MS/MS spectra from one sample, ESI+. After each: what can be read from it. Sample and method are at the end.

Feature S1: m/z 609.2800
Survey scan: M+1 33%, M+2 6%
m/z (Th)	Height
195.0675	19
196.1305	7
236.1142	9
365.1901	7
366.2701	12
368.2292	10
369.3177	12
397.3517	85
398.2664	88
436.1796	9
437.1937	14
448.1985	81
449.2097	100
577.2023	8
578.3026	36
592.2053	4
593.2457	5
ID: Tentatively Reserpine, COC(=O)C1C2CC3c4[nH]c5cc(OC)ccc5c4CCN3CC2CC(OC(=O)c2cc(OC)c(OC)c(OC)c2)C1OC (C33H40N2O9, [M+H]+). RT 28.4 min. CE 35.

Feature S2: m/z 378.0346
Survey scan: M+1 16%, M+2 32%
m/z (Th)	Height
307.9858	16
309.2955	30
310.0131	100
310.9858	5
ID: Reads as inorganic or metal-containing ion. A better scan would help confirm this. Confidence 0.78. RT 28.3 min. CE 35.

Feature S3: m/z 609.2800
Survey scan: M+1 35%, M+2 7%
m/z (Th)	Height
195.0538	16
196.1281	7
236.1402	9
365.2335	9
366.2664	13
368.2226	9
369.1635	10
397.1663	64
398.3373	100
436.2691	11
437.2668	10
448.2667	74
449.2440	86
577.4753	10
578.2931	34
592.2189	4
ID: Tentative composition C33H41N2O9+. A better scan would help confirm this. RT 28.3 min. CE 35.

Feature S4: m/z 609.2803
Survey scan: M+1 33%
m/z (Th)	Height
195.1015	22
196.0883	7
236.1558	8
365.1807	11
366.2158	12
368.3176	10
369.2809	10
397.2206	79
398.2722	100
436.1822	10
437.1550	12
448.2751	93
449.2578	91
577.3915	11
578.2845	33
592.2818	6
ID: Tentatively Reserpine, COC(=O)C1C2CC3c4[nH]c5cc(OC)ccc5c4CCN3CC2CC(OC(=O)c2cc(OC)c(OC)c(OC)c2)C1OC (C33H40N2O9, [M+H]+). A better scan would help confirm this. Confidence 0.58. RT 28.5 min. CE 35.
Peak formulas, by exact mass: 195.1015 C11H15O3+ | 365.1807 C16H29O9+ | 369.2809 C25H37O2+ | 437.1550 C20H25N2O9+
Chance of each structure for C33H40N2O9 [M+H]+: Reserpine, COC(=O)C1C2CC3c4[nH]c5cc(OC)ccc5c4CCN3CC2CC(OC(=O)c2cc(OC)c(OC)c(OC)c2)C1OC 58% | Methoserpidine, COC(=O)C1C2CC3c4[nH]c5ccc(OC)cc5c4CCN3CC2CC(OC(=O)c2cc(OC)c(OC)c(OC)c2)C1OC 10% | none of these 32%

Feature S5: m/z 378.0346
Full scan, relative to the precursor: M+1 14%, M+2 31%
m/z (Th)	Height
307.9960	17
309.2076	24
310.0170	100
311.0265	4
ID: Reads as inorganic or metal-containing ion. A better scan would help confirm this. Confidence 0.78. RT 28.4 min. CE 35.

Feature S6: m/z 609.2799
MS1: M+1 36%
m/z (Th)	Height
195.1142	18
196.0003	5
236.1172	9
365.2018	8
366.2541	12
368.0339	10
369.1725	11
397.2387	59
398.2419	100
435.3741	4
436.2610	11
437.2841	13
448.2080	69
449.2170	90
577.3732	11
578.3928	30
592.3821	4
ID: Tentatively Reserpine, COC(=O)C1C2CC3c4[nH]c5cc(OC)ccc5c4CCN3CC2CC(OC(=O)c2cc(OC)c(OC)c(OC)c2)C1OC (C33H40N2O9, [M+H]+). A better scan would help confirm this. Confidence 0.58. RT 28.3 min. CE 35.
Peak formulas, by exact mass: 195.1142 C10H15N2O2+ | 365.2018 C26H25N2+ | 397.2387 C25H33O4+ | 449.2170 C24H33O8+
Chance of each structure for C33H40N2O9 [M+H]+: Reserpine, COC(=O)C1C2CC3c4[nH]c5cc(OC)ccc5c4CCN3CC2CC(OC(=O)c2cc(OC)c(OC)c(OC)c2)C1OC 58% | Methoserpidine, COC(=O)C1C2CC3c4[nH]c5ccc(OC)cc5c4CCN3CC2CC(OC(=O)c2cc(OC)c(OC)c(OC)c2)C1OC 4% | none of these 38%

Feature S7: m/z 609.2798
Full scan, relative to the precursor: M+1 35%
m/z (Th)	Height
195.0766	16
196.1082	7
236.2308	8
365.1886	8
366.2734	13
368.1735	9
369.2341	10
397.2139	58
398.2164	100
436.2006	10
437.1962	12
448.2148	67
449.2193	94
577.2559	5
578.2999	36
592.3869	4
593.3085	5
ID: Tentatively Reserpine, COC(=O)C1C2CC3c4[nH]c5cc(OC)ccc5c4CCN3CC2CC(OC(=O)c2cc(OC)c(OC)c(OC)c2)C1OC (C33H40N2O9, [M+H]+). A better scan would help confirm this. Confidence 0.58. RT 28.4 min. CE 35.
Peak formulas, by exact mass: 195.0766 C9H11N2O3+ | 369.2341 C26H29N2+ | 398.2164 C20H32NO7+ | 577.2559 C32H37N2O8+ (CH4O lost)
Chance of each structure for C33H40N2O9 [M+H]+: Reserpine, COC(=O)C1C2CC3c4[nH]c5cc(OC)ccc5c4CCN3CC2CC(OC(=O)c2cc(OC)c(OC)c(OC)c2)C1OC 58% | Methoserpidine, COC(=O)C1C2CC3c4[nH]c5ccc(OC)cc5c4CCN3CC2CC(OC(=O)c2cc(OC)c(OC)c(OC)c2)C1OC 4% | none of these 38%

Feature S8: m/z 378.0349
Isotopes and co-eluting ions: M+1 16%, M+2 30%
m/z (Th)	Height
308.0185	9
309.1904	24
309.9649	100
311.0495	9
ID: Reads as inorganic or metal-containing ion. A better scan would help confirm this. Confidence 0.78. RT 28.5 min. CE 35.

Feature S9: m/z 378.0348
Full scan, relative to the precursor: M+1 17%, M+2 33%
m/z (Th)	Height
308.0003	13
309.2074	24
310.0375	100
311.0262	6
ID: Reads as inorganic or metal-containing ion. A better scan would help confirm this. Confidence 0.78. RT 28.2 min. CE 35.

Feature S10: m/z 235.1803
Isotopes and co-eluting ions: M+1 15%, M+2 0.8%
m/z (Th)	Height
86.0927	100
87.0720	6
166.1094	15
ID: Tentative composition C14H23N2O+. Much of the strong signal is not assigned to this ion. RT 28.4 min. CE 35.

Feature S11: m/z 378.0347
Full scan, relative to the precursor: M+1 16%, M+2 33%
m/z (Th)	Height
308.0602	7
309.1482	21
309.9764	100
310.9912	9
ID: Reads as inorganic or metal-containing ion. A better scan would help confirm this. Confidence 0.78. RT 28.3 min. CE 35.

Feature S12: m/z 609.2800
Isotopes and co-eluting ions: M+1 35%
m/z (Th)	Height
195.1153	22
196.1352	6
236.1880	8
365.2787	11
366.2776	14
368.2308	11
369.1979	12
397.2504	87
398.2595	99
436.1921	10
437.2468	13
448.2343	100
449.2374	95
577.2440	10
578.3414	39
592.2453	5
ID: Tentatively Reserpine, COC(=O)C1C2CC3c4[nH]c5cc(OC)ccc5c4CCN3CC2CC(OC(=O)c2cc(OC)c(OC)c(OC)c2)C1OC (C33H40N2O9, [M+H]+). A better scan would help confirm this. Confidence 0.58. RT 28.2 min. CE 35.
Peak formulas, by exact mass: 195.1153 C15H15+ | 196.1352 C11H18NO2+ | 366.2776 C25H36NO+ | 369.1979 C25H25N2O+ | 448.2343 C24H34NO7+
Chance of each structure for C33H40N2O9 [M+H]+: Reserpine, COC(=O)C1C2CC3c4[nH]c5cc(OC)ccc5c4CCN3CC2CC(OC(=O)c2cc(OC)c(OC)c(OC)c2)C1OC 58% | Methoserpidine, COC(=O)C1C2CC3c4[nH]c5ccc(OC)cc5c4CCN3CC2CC(OC(=O)c2cc(OC)c(OC)c(OC)c2)C1OC 5% | none of these 37%

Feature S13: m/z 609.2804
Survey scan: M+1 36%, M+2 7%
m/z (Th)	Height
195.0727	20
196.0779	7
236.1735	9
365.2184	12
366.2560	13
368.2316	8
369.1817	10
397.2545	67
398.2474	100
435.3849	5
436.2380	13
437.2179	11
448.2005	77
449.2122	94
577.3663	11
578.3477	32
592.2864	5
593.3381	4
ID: Tentatively Reserpine, COC(=O)C1C2CC3c4[nH]c5cc(OC)ccc5c4CCN3CC2CC(OC(=O)c2cc(OC)c(OC)c(OC)c2)C1OC (C33H40N2O9, [M+H]+). A better scan would help confirm this. Confidence 0.58. RT 28.4 min. CE 35.
Peak formulas, by exact mass: 365.2184 C17H33O8+ | 398.2474 C28H32NO+ | 437.2179 C23H33O8+ | 449.2122 C31H29O3+
Chance of each structure for C33H40N2O9 [M+H]+: Reserpine, COC(=O)C1C2CC3c4[nH]c5cc(OC)ccc5c4CCN3CC2CC(OC(=O)c2cc(OC)c(OC)c(OC)c2)C1OC 58% | Methoserpidine, COC(=O)C1C2CC3c4[nH]c5ccc(OC)cc5c4CCN3CC2CC(OC(=O)c2cc(OC)c(OC)c(OC)c2)C1OC 4% | none of these 38%

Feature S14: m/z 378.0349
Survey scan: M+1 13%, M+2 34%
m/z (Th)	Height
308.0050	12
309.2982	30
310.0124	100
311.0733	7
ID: Reads as inorganic or metal-containing ion. A better scan would help confirm this. Confidence 0.78. RT 28.4 min. CE 35.

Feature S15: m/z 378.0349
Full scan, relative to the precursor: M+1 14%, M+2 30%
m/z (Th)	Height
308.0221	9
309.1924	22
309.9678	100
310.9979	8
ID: Reads as inorganic or metal-containing ion. Confidence 0.80. RT 28.4 min. CE 35.

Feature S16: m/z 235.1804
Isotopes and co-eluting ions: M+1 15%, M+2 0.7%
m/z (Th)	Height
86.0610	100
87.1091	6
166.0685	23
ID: Tentative composition C14H23N2O+. Confidence 0.62. RT 28.3 min. CE 35.
Peak formulas, by exact mass: 86.0610 C4H8NO+

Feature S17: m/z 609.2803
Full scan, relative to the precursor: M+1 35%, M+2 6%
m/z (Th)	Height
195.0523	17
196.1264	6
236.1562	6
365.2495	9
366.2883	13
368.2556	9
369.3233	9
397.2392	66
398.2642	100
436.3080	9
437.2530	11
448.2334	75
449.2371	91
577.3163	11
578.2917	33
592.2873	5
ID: Tentative composition C33H41N2O9+. A better scan would help confirm this. Confidence 0.78. RT 28.3 min. CE 35.
Peak formulas, by exact mass: 365.2495 C25H33O2+ | 397.2392 C25H33O4+ | 448.2334 C24H34NO7+

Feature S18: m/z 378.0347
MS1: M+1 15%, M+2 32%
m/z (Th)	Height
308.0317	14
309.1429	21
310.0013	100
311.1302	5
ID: Reads as inorganic or metal-containing ion. A better scan would help confirm this. Confidence 0.78. RT 28.3 min. CE 35.

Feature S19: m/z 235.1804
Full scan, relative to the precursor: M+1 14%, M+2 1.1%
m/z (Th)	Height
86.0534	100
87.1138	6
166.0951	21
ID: Tentative composition C14H23N2O+. Much of the strong signal is not assigned to this ion. RT 28.4 min. CE 35.

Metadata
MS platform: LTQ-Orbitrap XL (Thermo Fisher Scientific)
This injection: blank injection
Study: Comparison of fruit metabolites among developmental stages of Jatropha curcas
